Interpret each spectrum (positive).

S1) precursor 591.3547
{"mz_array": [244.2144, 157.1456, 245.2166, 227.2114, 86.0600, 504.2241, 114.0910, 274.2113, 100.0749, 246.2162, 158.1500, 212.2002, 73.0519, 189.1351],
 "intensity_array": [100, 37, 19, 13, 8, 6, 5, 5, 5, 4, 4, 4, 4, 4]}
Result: Fragments with one fitting formula: 114.0910 C6H12NO+, 86.0600 C4H8NO+. Formula: undetermined. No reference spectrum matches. It comes off at 18.7 min.

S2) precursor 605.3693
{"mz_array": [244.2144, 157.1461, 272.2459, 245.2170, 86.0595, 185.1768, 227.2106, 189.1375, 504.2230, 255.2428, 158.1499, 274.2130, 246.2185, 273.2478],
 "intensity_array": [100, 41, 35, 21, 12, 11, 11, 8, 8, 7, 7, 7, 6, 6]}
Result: Fragments with one fitting formula: 86.0595 C4H8NO+. Formula: undetermined. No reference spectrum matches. It comes off at 19.5 min.

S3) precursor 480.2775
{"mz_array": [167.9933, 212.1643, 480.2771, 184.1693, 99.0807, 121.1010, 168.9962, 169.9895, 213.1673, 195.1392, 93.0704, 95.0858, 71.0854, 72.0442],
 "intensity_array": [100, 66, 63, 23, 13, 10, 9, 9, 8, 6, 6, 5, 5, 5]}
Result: Fragments with one fitting formula: 121.1010 C9H13+, 99.0807 C6H11O+, 95.0858 C7H11+, 93.0704 C7H9+, 72.0442 C3H6NO+, 71.0854 C5H11+. Formula: undetermined. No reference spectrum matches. It comes off at 18.3 min.

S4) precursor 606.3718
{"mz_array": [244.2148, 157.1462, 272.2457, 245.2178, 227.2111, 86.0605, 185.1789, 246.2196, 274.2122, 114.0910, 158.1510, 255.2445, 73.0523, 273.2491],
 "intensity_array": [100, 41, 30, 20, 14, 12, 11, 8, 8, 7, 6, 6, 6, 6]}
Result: Fragments with one fitting formula: 114.0910 C6H12NO+, 86.0605 C4H8NO+. Formula: undetermined. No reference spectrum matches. It comes off at 19.6 min.

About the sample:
Species: Burkholderia cenocepacia
Instrument: impact II
Preparation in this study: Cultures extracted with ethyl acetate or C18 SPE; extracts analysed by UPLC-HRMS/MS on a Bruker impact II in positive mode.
Extract: C18 SPE
Genotype: wild type
Medium: M9 minimal medium
Method: positive mode, impact II
Strain: K56-2
Data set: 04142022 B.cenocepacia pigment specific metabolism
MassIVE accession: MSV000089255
